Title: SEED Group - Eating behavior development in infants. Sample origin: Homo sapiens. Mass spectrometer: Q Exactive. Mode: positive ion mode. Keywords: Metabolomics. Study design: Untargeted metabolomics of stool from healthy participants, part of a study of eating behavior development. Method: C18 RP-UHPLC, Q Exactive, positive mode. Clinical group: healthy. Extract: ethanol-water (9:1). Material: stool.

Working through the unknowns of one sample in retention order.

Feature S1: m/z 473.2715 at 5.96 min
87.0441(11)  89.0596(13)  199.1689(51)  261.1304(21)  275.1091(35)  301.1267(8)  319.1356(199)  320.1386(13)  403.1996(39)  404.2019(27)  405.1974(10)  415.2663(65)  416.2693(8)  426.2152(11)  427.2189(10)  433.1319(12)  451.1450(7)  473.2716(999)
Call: Tentatively CCCCCCCCCC(=O)OCCOCCOCCOCCOCCOCC(=O)O (C22H42O9, [M+Na]+). Estimated probability 0.69.
Structure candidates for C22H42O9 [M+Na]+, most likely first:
  CCCCCCCCCC(=O)OCCOCCOCCOCCOCCOCC(=O)O (0.69)
  other (0.31)
Peak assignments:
  473.2716 C22H42NaO9+ (precursor)
  415.2663 C20H40NaO7+ (C2H2O2 lost)
  319.1356 C12H24NaO8+
  275.1091 C10H20NaO7+
  261.1304 C10H22NaO6+
  199.1689 C12H23O2+
  89.0596 C4H9O2+
  87.0441 C4H7O2+

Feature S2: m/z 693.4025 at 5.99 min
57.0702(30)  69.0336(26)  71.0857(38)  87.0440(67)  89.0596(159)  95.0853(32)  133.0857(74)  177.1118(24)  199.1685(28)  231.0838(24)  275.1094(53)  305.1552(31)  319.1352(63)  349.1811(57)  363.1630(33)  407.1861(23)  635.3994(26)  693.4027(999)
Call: Tentatively CCCCCCCCCC(=O)OCCOCCOCCOCCOCCOCCOCCOCCOCCOCCOCC(=O)O (C32H62O14, [M+Na]+). Estimated probability 0.59.
Structure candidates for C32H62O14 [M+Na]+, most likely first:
  CCCCCCCCCC(=O)OCCOCCOCCOCCOCCOCCOCCOCCOCCOCCOCC(=O)O (0.59)
  other (0.41)
Peak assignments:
  693.4027 C32H62NaO14+ (precursor)
  349.1811 C23H25O3+
  319.1352 C12H24NaO8+
  275.1094 C10H20NaO7+
  231.0838 C8H16NaO6+
  199.1685 C12H23O2+
  177.1118 C8H17O4+
  95.0853 C7H11+
  89.0596 C4H9O2+
  87.0440 C4H7O2+
  71.0857 C5H11+
  69.0336 C4H5O+
  57.0702 C4H9+

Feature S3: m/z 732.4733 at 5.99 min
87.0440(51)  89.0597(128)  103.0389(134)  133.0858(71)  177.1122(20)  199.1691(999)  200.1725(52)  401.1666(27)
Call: Tentatively CCCCCCCCCC(=O)OCCOCCOCCOCCOCCOCCOCCOCCOCCOCCOCCOCC(=O)O (C34H66O15, [M+NH4]+). Estimated probability 0.56.
Structure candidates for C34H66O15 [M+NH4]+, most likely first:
  CCCCCCCCCC(=O)OCCOCCOCCOCCOCCOCCOCCOCCOCCOCCOCCOCC(=O)O (0.56)
  CCCCCCCCCC(=O)OCCOC(=O)COCCOCCOCCOCCOCCOCCOCCOCCOCCOCCO (in silico) (0.05)
  other (0.39)
Peak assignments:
  199.1691 C12H23O2+
  103.0389 C4H7O3+
  89.0597 C4H9O2+
  87.0440 C4H7O2+

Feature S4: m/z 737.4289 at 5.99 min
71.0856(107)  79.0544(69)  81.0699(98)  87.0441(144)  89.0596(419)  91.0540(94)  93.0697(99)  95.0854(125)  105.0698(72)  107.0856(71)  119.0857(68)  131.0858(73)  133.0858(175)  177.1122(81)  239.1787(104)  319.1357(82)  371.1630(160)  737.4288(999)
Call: Tentatively CCCCCCCCCC(=O)OCCOCCOCCOCCOCCOCCOCCOCCOCCOCCOCCOCC(=O)O (C34H66O15, [M+Na]+). Class: Carboxylic acids and derivatives. This ion alone may not settle the call. Estimated probability 0.51.
Peak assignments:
  737.4288 C34H66NaO15+ (precursor)
  319.1357 C12H24NaO8+
  239.1787 C18H23+
  177.1122 C8H17O4+
  131.0858 C10H11+
  119.0857 C9H11+
  107.0856 C8H11+
  105.0698 C8H9+
  95.0854 C7H11+
  93.0697 C7H9+
  91.0540 C7H7+
  89.0596 C4H9O2+
  87.0441 C4H7O2+
  81.0699 C6H9+
  79.0544 C6H7+
  71.0856 C5H11+

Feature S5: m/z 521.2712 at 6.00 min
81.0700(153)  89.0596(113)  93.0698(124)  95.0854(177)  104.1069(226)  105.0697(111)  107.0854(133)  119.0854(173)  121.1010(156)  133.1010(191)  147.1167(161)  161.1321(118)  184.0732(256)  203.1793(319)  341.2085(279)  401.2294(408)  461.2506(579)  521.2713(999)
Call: Losses from the precursor: C2H4O2 to 461.2506, C6H12O6 to 341.2085. By mass alone: 161.1321 C12H17+, 147.1167 C11H15+, 121.1010 C9H13+, 119.0854 C9H11+, 107.0854 C8H11+, 105.0697 C8H9+, 104.1069 C5H14NO+, 95.0854 C7H11+, 93.0698 C7H9+, 89.0596 C4H9O2+, 81.0700 C6H9+. Ranked ion formulas (unconfirmed): C23H41N2O11+, score 0.12. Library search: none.

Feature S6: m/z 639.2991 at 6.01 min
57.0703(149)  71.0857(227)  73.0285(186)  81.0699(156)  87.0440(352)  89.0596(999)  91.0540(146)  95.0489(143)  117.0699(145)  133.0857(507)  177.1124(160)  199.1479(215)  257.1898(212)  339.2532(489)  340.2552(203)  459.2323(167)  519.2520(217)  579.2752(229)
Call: By mass alone: 117.0699 C9H9+, 95.0489 C6H7O+, 91.0540 C7H7+, 89.0596 C4H9O2+, 87.0440 C4H7O2+, 81.0699 C6H9+, 73.0285 C3H5O2+, 71.0857 C5H11+, 57.0703 C4H9+. No formula scored well. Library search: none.

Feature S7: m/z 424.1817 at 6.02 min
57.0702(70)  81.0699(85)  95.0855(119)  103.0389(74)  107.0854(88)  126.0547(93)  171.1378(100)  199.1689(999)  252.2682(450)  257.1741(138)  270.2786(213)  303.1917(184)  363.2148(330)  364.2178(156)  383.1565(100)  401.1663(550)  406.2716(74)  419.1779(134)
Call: By mass alone: 171.1378 C10H19O2+, 126.0547 C6H8NO2+, 107.0854 C8H11+, 103.0389 C4H7O3+, 95.0855 C7H11+, 81.0699 C6H9+, 57.0702 C4H9+. No formula scored well. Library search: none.

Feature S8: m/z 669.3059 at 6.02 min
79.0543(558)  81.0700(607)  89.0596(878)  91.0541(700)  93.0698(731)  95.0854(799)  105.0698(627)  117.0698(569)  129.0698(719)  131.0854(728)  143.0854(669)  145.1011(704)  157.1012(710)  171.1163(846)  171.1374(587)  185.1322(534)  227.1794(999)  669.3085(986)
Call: By mass alone: 171.1163 C13H15+, 157.1012 C12H13+, 145.1011 C11H13+, 143.0854 C11H11+, 131.0854 C10H11+, 129.0698 C10H9+, 117.0698 C9H9+, 105.0698 C8H9+, 95.0854 C7H11+, 93.0698 C7H9+, 91.0541 C7H7+, 89.0596 C4H9O2+, 81.0700 C6H9+, 79.0543 C6H7+. Ranked ion formulas (unconfirmed): C40H45O9+, score 0.37; C28H49N2O16+, score 0.34. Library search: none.
